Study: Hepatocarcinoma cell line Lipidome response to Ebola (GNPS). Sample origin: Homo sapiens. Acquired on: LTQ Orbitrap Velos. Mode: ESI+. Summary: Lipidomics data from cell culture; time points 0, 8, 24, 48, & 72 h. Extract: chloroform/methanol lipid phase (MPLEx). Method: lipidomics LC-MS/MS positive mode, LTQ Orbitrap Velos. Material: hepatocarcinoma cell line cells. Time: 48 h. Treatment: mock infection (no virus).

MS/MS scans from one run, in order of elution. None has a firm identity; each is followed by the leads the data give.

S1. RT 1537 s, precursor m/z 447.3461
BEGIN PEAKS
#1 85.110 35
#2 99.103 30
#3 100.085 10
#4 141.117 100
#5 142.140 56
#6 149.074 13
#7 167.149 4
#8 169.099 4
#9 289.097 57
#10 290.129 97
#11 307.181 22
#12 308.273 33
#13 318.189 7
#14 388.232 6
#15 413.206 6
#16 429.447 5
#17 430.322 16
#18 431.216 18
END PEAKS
Best ion formula, uncertain: C28H47O4+. A better scan would help confirm this. Some main peaks are unassigned, so the spectrum may be mixed.

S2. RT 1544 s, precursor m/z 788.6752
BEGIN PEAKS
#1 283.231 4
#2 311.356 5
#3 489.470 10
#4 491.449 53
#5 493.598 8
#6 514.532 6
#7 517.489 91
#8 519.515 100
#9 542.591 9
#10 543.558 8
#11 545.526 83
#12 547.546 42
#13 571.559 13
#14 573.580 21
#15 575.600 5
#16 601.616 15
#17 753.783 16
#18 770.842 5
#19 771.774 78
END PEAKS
Best ion formula, uncertain: C49H90NO6+.

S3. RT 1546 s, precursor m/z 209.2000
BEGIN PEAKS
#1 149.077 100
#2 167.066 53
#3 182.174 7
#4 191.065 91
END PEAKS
Best ion formula, uncertain: C13H25N2+. A better scan would help confirm this. Some main peaks are unassigned, so the spectrum may be mixed.

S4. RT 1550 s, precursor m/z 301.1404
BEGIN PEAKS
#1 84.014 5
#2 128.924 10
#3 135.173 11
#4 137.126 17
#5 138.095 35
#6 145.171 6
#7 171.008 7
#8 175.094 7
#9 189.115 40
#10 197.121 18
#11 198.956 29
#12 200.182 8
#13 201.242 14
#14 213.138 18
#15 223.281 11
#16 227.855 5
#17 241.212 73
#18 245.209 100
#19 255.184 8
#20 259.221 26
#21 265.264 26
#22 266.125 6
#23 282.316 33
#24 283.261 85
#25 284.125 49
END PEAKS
Best ion formula, uncertain: C16H22NaO4+. A better scan would help confirm this. Some main peaks are unassigned, so the spectrum may be mixed.

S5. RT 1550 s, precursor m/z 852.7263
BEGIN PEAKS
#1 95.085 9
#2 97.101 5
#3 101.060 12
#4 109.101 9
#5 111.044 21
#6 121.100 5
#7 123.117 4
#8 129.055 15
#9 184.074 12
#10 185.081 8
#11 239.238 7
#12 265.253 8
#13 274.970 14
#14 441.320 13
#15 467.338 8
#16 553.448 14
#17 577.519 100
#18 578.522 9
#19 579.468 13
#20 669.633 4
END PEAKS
Best ion formula, uncertain: C51H98NO8+.
Peaks:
  95.085: C7H11+
  97.101: C7H13+
  101.060: C5H9O2+
  109.101: C8H13+
  111.044: C6H7O2+
  121.100: C9H13+
  123.117: C9H15+
  129.055: C6H9O3+
  185.081: C9H13O4+
  239.238: C16H31O+
  265.253: C18H33O+
  441.320: C25H45O6+
  467.338: C27H47O6+
  553.448: C33H61O6+
  577.519: C37H69O4+

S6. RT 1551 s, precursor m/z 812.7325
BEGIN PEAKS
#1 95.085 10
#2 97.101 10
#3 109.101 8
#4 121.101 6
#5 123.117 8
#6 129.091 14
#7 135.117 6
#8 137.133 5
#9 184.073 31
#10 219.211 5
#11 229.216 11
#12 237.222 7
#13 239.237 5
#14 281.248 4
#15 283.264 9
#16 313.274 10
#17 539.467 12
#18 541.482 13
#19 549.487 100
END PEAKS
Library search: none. No confident formula. Low-mass fragments fit 137.133 C10H17+, 135.117 C10H15+, 129.091 C7H13O2+, 123.117 C9H15+, 121.101 C9H13+, 109.101 C8H13+, 97.101 C7H13+, 95.085 C7H11+.

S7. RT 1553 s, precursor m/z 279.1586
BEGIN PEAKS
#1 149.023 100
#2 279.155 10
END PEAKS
Ion C16H23O4+, likely [M+H]+ of C16H22O4; structure open. Likely class: Benzene and substituted derivatives. Confidence 0.77.
Peaks:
  149.023: C8H5O3+
Chance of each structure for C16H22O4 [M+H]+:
  Dibutyl phthalate, CCCCOC(=O)c1ccccc1C(=O)OCCCC, p=0.27
  Diisobutyl phthalate, CC(C)COC(=O)c1ccccc1C(=O)OCC(C)C, p=0.07
  Octyl hydrogen phthalate, CCCCCCCCOC(=O)c1ccccc1C(=O)O, p=0.07
  other, p=0.59

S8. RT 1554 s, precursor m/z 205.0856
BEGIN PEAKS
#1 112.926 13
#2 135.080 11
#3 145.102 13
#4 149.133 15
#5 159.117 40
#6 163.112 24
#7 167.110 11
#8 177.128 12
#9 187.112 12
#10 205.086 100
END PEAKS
Best ion formula, uncertain: C12H13O3+. A better scan would help confirm this.

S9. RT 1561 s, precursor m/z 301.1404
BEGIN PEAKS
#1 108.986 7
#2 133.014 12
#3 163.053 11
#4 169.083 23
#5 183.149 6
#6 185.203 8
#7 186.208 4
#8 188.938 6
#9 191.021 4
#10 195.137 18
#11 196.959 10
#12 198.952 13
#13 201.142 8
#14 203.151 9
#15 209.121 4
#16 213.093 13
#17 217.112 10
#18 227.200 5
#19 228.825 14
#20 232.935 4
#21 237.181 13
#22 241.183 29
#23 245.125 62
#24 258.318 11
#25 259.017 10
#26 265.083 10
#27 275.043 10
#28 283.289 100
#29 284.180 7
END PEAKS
The ion is C16H22NaO4+. Another ion of the same compound would help confirm this. Some main peaks are unassigned, so the spectrum may be mixed.

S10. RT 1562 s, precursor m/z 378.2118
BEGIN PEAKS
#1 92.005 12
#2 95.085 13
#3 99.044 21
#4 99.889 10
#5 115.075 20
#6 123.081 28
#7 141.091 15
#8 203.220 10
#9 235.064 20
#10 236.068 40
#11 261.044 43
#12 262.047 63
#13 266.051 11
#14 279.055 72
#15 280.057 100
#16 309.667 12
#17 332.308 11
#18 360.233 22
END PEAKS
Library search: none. No confident formula. Low-mass fragments fit 141.091 C8H13O2+, 123.081 C8H11O+, 115.075 C6H11O2+, 99.044 C5H7O2+.

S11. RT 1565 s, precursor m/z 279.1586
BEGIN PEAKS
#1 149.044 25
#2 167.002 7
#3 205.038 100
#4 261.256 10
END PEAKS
The ion is C16H23O4+. A better scan would help confirm this. Some main peaks are unassigned, so the spectrum may be mixed.

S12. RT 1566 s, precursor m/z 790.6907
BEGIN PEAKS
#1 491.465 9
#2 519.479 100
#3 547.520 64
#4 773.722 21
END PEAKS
The ion is C49H92NO6+. A better scan would help confirm this.

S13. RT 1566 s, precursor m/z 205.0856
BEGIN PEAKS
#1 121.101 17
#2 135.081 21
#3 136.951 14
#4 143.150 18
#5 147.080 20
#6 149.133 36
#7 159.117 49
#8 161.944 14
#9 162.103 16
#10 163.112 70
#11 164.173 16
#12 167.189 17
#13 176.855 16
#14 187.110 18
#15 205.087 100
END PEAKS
Best ion formula, uncertain: C12H13O3+. A better scan would help confirm this.

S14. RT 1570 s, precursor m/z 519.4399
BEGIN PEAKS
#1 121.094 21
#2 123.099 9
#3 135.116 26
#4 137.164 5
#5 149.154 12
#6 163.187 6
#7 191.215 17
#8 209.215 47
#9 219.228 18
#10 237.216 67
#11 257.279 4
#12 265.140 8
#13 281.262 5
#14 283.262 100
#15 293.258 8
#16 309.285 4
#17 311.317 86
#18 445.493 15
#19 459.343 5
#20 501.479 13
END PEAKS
Best ion formula, uncertain: C33H59O4+. A better scan would help confirm this.

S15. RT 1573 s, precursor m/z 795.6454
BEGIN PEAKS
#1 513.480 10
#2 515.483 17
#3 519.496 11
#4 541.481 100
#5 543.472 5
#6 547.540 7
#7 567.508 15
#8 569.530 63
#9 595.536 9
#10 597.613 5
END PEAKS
The ion is C49H88NaO6+. A better scan would help confirm this.

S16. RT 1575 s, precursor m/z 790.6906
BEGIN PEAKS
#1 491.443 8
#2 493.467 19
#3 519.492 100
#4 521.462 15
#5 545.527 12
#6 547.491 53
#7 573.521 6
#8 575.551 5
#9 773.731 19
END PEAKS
Best ion formula, uncertain: C49H92NO6+. Some main peaks are unassigned, so the spectrum may be mixed.
